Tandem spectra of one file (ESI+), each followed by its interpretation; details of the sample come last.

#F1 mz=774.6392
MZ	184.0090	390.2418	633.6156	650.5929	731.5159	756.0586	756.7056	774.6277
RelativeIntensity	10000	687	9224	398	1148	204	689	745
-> Best ion formula, uncertain: C44H89NO7P+. This scan alone may not settle the call. Retention time: 3795 s.

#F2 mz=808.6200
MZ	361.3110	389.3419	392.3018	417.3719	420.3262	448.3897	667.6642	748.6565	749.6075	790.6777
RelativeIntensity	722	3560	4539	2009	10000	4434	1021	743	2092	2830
ann	C24H41O2+	C26H45O2+	-	C28H49O2+	-	C25H55NO3P+	-	-	C45H84NO5P+•	-
-> Best ion formula, uncertain: C47H87NO7P+. Class: Glycerophospholipids. This scan alone may not settle the call. (p = 0.75). Retention time: 3797 s.

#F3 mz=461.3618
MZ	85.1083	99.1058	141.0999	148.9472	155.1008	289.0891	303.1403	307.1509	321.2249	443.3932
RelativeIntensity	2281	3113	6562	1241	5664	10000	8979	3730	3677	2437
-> Composition C29H49O4+; not identified further. This scan alone may not settle the call. Much of the strong signal is not assigned to this ion. Retention time: 3798 s.

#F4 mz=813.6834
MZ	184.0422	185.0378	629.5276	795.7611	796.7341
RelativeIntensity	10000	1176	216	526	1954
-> Best ion formula, uncertain: C47H94N2O6P+. Another ion of the same compound would help confirm this. Retention time: 3800 s.

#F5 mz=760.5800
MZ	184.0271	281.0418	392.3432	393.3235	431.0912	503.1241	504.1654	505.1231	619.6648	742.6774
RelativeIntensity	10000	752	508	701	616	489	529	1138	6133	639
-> Best ion formula, uncertain: C42H83NO8P+. This scan alone may not settle the call. Retention time: 3809 s.

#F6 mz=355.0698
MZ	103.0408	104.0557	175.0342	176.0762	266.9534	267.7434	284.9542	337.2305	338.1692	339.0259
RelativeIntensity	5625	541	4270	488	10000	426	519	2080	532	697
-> Likely siloxane background ion. This scan alone may not settle the call. (p = 0.93). Retention time: 3812 s.

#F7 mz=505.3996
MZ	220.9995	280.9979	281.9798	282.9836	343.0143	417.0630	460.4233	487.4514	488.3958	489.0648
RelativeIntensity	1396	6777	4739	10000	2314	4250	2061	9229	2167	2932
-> Likely siloxane background ion. This scan alone may not settle the call. (p = 0.93). Retention time: 3825 s.

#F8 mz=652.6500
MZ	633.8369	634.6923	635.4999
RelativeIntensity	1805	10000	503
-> Likely inorganic or metal-containing ion. This scan alone may not settle the call. (p = 0.78). Retention time: 3828 s.

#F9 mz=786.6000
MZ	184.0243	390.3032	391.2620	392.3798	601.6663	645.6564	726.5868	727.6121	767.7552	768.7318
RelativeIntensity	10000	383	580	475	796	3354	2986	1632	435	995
ann	C7H6NO5+	-	-	-	C43H85+	-	-	-	-	-
-> Best ion formula, uncertain: C44H85NO8P+. Class: Glycerophospholipids. (p = 0.89). Retention time: 3830 s.

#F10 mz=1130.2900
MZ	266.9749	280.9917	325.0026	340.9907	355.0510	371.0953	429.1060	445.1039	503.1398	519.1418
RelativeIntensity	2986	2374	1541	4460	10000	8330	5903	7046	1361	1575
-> Likely siloxane background ion. This scan alone may not settle the call. (p = 0.91). Retention time: 3838 s.

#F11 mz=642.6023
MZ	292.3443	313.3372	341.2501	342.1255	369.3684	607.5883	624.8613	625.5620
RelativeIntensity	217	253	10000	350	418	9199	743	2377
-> Best ion formula, uncertain: C39H80NO5+. Retention time: 3869 s.

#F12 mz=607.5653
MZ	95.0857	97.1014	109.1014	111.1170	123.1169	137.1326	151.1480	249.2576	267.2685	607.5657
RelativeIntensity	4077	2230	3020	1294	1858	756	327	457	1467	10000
ann	C7H11+	C7H13+	C8H13+	C8H15+	C9H15+	C10H17+	C11H19+	C18H33+	C18H35O+	precursor
-> Composition C39H75O4+; not identified further. Class: Glycerolipids. (p = 1.00). Retention time: 3870 s.

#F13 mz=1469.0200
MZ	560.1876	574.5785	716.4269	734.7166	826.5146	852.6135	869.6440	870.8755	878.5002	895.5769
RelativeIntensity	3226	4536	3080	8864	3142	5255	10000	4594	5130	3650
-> Best ion formula, uncertain: C81H148NO17P2+. Much of the strong signal is not assigned to this ion. Retention time: 3873 s.

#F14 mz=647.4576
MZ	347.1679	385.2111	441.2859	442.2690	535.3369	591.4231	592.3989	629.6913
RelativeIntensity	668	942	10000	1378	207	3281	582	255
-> Best ion formula, uncertain: C42H64O3P+. This scan alone may not settle the call. Retention time: 3874 s.

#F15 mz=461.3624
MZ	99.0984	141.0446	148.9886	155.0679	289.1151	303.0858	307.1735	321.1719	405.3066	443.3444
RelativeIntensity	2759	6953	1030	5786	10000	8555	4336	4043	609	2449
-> Composition C29H49O4+; not identified further. This scan alone may not settle the call. Much of the strong signal is not assigned to this ion. Retention time: 3888 s.

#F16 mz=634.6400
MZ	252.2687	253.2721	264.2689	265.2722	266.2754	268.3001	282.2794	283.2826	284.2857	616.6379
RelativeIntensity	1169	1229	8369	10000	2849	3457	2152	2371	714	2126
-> Best ion formula, uncertain: C42H82NO2+. The selected precursor is its M+2 isotope peak. Retention time: 3897 s.

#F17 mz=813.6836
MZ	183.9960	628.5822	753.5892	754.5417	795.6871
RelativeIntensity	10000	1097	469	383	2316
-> Best ion formula, uncertain: C47H94N2O6P+. This scan alone may not settle the call. Retention time: 3915 s.

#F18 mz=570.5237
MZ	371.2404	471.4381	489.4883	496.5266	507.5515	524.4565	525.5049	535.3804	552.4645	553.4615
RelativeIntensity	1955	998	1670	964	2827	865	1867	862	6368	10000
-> Best ion formula, uncertain: C38H68NO2+. This scan alone may not settle the call. Much of the strong signal is not assigned to this ion. Retention time: 3927 s.

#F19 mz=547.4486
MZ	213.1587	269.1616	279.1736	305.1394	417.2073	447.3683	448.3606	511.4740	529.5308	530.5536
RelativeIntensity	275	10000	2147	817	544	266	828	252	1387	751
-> Composition C36H60NaO2+; not identified further. Another ion of the same compound would help confirm this. Much of the strong signal is not assigned to this ion. Retention time: 3928 s.

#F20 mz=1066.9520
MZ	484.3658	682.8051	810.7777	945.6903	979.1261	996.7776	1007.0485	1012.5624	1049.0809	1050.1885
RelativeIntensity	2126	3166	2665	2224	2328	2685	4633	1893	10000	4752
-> Composition C72H124NO4+; not identified further. Another ion of the same compound would help confirm this. Retention time: 3929 s.

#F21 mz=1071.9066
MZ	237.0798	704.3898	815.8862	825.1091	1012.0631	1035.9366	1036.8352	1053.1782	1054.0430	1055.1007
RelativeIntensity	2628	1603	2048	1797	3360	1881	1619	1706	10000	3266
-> Composition C72H120NaO4+; not identified further. Another ion of the same compound would help confirm this. Much of the strong signal is not assigned to this ion. Retention time: 3930 s.

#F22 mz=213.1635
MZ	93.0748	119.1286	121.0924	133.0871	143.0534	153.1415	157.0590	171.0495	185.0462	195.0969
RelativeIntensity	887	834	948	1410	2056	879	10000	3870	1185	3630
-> Composition C16H21+; not identified further. This scan alone may not settle the call. Much of the strong signal is not assigned to this ion. Retention time: 3932 s.

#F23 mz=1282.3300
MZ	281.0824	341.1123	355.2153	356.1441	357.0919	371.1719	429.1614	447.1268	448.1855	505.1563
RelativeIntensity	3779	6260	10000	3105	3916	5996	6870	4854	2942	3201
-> Best ion formula, uncertain: C63H58Cl2N9O17+. (p = 0.84). Retention time: 3934 s.

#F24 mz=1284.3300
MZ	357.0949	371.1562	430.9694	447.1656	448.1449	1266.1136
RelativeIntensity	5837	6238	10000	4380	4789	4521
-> Best ion formula, uncertain: C63H58Cl2N9O17+. The selected precursor is its M+2 isotope peak. (p = 0.66). Retention time: 3937 s.

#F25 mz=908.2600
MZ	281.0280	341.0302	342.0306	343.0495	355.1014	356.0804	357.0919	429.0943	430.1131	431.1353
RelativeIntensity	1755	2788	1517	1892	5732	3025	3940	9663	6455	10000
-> Likely siloxane background ion. This scan alone may not settle the call. (p = 0.93). Retention time: 3943 s.

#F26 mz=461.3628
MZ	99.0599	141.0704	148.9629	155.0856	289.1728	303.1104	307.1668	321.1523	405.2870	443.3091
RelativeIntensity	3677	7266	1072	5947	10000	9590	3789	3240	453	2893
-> Composition C29H49O4+; not identified further. This scan alone may not settle the call. Much of the strong signal is not assigned to this ion. Retention time: 3981 s.

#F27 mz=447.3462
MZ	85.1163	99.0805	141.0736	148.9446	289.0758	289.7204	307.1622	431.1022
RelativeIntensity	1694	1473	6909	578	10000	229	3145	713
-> Best ion formula, uncertain: C28H47O4+. This scan alone may not settle the call. Much of the strong signal is not assigned to this ion. Retention time: 4001 s.

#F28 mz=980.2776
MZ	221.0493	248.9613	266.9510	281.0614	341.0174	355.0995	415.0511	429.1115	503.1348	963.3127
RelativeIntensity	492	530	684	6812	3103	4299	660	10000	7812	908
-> Likely siloxane background ion. This scan alone may not settle the call. (p = 0.93). Retention time: 4007 s.

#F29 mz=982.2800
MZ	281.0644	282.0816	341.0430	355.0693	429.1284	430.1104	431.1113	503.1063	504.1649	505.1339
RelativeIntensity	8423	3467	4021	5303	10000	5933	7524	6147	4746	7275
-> Likely siloxane background ion. This scan alone may not settle the call. (p = 0.93). Retention time: 4008 s.

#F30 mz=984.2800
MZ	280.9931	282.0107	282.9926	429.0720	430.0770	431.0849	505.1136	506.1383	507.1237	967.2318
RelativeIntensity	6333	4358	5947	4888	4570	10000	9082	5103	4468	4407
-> Likely siloxane background ion. This scan alone may not settle the call. (p = 0.93). Retention time: 4010 s.

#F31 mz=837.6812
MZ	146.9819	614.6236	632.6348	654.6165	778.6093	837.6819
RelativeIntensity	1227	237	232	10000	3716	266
ann	C2H5NaO4P+	-	-	-	C44H86NNaO6P+ (C3H9N lost)	precursor
-> Probably SM 42:1;O2, C47H95N2O6P, as [M+Na]+. (p = 0.83). Retention time: 4026 s.

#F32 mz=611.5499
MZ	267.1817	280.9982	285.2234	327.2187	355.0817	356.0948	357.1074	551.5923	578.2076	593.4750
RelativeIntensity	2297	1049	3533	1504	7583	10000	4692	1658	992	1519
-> Likely siloxane background ion. This scan alone may not settle the call. (p = 0.93). Retention time: 4041 s.

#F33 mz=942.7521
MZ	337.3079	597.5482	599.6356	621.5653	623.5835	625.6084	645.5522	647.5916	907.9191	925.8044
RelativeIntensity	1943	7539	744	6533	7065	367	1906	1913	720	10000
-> Composition C61H100NO6+; not identified further. This scan alone may not settle the call. Retention time: 4053 s.

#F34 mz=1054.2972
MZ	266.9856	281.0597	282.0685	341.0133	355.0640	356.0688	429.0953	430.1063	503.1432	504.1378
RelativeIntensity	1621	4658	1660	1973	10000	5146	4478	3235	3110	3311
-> Likely siloxane background ion. This scan alone may not settle the call. (p = 0.93). Retention time: 4062 s.

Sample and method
Organism: Mus musculus
Acquired on: LTQ Orbitrap Velos
Material: lung
Time: 7 days
Method: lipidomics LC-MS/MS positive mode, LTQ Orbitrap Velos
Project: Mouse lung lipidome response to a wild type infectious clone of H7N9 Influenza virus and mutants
